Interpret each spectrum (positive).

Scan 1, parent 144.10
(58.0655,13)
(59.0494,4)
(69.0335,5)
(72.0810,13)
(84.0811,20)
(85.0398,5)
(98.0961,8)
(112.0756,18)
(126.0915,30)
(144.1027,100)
Low-mass fragments fit 112.0756 C6H10NO+, 98.0961 C6H12N+, 85.0398 C3H5N2O+, 72.0810 C4H10N+, 69.0335 C4H5O+. No confident formula. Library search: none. Elutes at 290 s.

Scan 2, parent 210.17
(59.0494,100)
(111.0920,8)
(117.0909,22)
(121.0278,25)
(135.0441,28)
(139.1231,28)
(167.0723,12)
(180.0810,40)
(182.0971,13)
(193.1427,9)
Low-mass fragments fit 139.1231 C8H15N2+, 111.0920 C6H11N2+. No confident formula. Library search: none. Elutes at 291 s.

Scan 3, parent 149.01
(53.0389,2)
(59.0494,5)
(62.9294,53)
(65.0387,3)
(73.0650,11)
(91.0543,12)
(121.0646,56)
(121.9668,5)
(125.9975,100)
No confident formula. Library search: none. Elutes at 291 s.

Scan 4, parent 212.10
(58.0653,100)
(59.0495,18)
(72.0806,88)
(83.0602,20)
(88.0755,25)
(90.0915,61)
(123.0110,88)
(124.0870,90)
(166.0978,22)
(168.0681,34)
Low-mass fragments fit 90.0915 C4H12NO+, 88.0755 C4H10NO+, 83.0602 C4H7N2+, 72.0806 C4H10N+, 59.0495 C3H7O+, 58.0653 C3H8N+. No confident formula. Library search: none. Elutes at 292 s.

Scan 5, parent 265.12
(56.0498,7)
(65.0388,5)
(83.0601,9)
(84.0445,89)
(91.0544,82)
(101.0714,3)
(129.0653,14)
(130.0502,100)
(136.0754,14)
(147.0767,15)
Low-mass fragments fit 147.0767 C5H11N2O3+, 130.0502 C5H8NO3+, 129.0653 C5H9N2O2+, 91.0544 C7H7+, 84.0445 C4H6NO+, 83.0601 C4H7N2+, 65.0388 C5H5+, 56.0498 C3H6N+. No confident formula. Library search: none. Elutes at 293 s.

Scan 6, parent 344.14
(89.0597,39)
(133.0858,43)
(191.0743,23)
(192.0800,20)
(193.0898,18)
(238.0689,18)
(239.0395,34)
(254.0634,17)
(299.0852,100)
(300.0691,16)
Low-mass fragments fit 133.0858 C6H13O3+, 89.0597 C4H9O2+. No confident formula. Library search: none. Elutes at 294 s.

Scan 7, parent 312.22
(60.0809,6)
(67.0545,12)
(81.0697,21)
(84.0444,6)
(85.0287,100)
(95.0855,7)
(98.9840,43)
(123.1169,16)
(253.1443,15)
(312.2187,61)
Low-mass fragments fit 123.1169 C9H15+, 95.0855 C7H11+, 85.0287 C4H5O2+, 84.0444 C4H6NO+, 81.0697 C6H9+, 67.0545 C5H7+, 60.0809 C3H10N+. No confident formula. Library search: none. Elutes at 295 s.

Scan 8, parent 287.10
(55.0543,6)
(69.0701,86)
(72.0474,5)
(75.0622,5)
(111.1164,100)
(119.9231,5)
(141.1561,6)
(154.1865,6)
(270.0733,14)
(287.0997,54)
Low-mass fragments fit 69.0701 C5H9+, 55.0543 C4H7+. No confident formula. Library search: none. Elutes at 295 s.

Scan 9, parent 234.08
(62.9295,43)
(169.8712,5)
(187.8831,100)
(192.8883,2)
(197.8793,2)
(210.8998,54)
Likely inorganic or metal-containing ion. Elutes at 295 s.

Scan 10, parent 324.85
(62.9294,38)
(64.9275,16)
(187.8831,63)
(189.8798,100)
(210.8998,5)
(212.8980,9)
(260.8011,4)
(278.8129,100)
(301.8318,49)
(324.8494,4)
Likely inorganic or metal-containing ion. Elutes at 295 s.

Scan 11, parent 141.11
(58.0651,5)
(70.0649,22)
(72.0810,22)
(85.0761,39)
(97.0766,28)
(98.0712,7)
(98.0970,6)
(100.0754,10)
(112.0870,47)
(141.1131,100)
Low-mass fragments fit 72.0810 C4H10N+, 58.0651 C3H8N+. No confident formula. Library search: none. Elutes at 295 s.

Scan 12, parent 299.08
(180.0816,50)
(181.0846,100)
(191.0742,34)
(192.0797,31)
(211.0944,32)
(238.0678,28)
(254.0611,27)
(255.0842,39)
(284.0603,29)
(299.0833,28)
No confident formula. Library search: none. Elutes at 295 s.

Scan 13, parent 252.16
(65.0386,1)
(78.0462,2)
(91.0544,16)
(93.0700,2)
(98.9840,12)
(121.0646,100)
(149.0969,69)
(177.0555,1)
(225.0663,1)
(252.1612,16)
Low-mass fragments fit 121.0646 C8H9O+, 91.0544 C7H7+. No confident formula. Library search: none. Elutes at 296 s.

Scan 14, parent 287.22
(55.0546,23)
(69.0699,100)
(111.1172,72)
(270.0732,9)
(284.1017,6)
Low-mass fragments fit 69.0699 C5H9+, 55.0546 C4H7+. No confident formula. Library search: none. Elutes at 296 s.

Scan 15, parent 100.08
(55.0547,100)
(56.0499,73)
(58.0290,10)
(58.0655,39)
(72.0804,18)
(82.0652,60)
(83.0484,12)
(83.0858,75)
No confident formula. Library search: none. Elutes at 297 s.

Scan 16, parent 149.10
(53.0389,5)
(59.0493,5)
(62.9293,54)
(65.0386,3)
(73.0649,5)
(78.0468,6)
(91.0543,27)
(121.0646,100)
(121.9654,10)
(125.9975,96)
No confident formula. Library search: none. Elutes at 297 s.

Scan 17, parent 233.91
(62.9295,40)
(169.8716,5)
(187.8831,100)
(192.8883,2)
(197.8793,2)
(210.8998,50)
Likely inorganic or metal-containing ion. Elutes at 299 s.

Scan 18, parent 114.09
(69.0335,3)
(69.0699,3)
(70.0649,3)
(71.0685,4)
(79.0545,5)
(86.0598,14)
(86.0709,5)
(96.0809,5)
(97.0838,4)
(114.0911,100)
Low-mass fragments fit 96.0809 C6H10N+, 86.0709 C3H8N3+, 86.0598 C4H8NO+, 70.0649 C4H8N+, 69.0699 C5H9+, 69.0335 C4H5O+. No confident formula. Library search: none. Elutes at 299 s.

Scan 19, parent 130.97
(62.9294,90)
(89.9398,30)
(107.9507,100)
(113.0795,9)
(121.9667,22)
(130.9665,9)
Likely inorganic or metal-containing ion. Elutes at 299 s.

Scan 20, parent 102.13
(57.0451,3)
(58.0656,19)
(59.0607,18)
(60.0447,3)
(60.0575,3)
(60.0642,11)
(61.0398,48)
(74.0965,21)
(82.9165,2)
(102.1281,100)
Low-mass fragments fit 58.0656 C3H8N+. No confident formula. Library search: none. Elutes at 300 s.

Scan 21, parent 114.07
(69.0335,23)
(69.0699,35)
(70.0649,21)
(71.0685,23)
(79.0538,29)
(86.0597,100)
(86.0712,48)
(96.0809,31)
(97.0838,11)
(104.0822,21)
No confident formula. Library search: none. Elutes at 301 s.

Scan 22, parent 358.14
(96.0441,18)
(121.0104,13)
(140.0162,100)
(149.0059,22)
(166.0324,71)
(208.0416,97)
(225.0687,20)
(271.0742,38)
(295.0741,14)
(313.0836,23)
Low-mass fragments fit 96.0441 C5H6NO+. No confident formula. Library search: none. Elutes at 301 s.

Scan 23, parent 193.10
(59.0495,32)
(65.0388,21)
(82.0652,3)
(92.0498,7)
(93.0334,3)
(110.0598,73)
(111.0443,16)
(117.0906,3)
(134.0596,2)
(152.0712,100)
Low-mass fragments fit 65.0388 C5H5+, 59.0495 C3H7O+. No confident formula. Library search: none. Elutes at 302 s.

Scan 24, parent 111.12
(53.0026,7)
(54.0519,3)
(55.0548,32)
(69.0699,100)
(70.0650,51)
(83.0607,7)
No confident formula. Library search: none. Elutes at 303 s.

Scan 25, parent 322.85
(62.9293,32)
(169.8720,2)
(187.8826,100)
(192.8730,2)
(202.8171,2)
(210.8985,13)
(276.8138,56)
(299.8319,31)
Likely inorganic or metal-containing ion. Elutes at 303 s.

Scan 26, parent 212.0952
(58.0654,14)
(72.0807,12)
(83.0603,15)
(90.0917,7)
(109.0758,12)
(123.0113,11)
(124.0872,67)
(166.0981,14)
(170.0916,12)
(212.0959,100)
Low-mass fragments fit 124.0872 C6H10N3+, 109.0758 C6H9N2+, 90.0917 C4H12NO+, 83.0603 C4H7N2+, 72.0807 C4H10N+, 58.0654 C3H8N+. No confident formula. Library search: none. Elutes at 304 s.

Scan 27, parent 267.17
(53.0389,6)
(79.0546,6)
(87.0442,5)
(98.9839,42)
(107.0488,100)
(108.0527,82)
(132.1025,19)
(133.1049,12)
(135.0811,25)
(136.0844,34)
Low-mass fragments fit 135.0811 C9H11O+, 132.1025 C6H14NO2+, 107.0488 C7H7O+, 87.0442 C4H7O2+, 79.0546 C6H7+, 53.0389 C4H5+. No confident formula. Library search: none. Elutes at 304 s.

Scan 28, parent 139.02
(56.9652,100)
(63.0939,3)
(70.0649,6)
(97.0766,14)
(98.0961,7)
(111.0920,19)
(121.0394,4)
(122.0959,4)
No confident formula. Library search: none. Elutes at 305 s.

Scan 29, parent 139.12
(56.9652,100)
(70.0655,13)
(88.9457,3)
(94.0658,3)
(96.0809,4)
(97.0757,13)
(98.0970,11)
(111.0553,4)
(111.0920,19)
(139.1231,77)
No confident formula. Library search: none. Elutes at 305 s.

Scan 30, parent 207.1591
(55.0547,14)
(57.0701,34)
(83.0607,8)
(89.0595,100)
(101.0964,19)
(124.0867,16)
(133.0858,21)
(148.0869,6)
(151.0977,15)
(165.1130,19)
Low-mass fragments fit 151.0977 C7H11N4+, 148.0869 C8H10N3+, 133.0858 C6H13O3+, 124.0867 C6H10N3+, 101.0964 C6H13O+, 89.0595 C4H9O2+, 83.0607 C4H7N2+, 57.0701 C4H9+. No confident formula. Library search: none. Elutes at 306 s.

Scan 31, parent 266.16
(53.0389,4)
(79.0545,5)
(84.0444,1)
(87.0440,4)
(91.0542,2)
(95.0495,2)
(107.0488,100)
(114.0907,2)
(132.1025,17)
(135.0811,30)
Low-mass fragments fit 132.1025 C6H14NO2+. No confident formula. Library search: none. Elutes at 306 s.

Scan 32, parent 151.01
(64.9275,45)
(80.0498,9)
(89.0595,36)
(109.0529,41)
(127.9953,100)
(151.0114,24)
No confident formula. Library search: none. Elutes at 306 s.

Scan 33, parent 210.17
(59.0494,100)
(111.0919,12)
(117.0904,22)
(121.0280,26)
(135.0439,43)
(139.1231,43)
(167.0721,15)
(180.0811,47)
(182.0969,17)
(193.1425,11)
Low-mass fragments fit 139.1231 C8H15N2+, 111.0919 C6H11N2+. No confident formula. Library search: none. Elutes at 308 s.

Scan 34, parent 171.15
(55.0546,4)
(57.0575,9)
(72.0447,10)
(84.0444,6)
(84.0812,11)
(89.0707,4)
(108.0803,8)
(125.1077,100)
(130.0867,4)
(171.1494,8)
Low-mass fragments fit 125.1077 C7H13N2+, 84.0812 C5H10N+, 84.0444 C4H6NO+, 72.0447 C3H6NO+. No confident formula. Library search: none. Elutes at 308 s.

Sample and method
Sample origin: Homo sapiens
Acquired on: Q Exactive
Preparation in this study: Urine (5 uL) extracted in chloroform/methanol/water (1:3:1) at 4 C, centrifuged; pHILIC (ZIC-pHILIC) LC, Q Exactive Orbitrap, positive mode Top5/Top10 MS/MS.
Run details: smoking: ExSmoker; extract: chloroform/methanol/water (1:3:1); clinical group: resistant hypertension patients; material: urine; method: pHILIC, Q Exactive, positive mode MS/MS
Title: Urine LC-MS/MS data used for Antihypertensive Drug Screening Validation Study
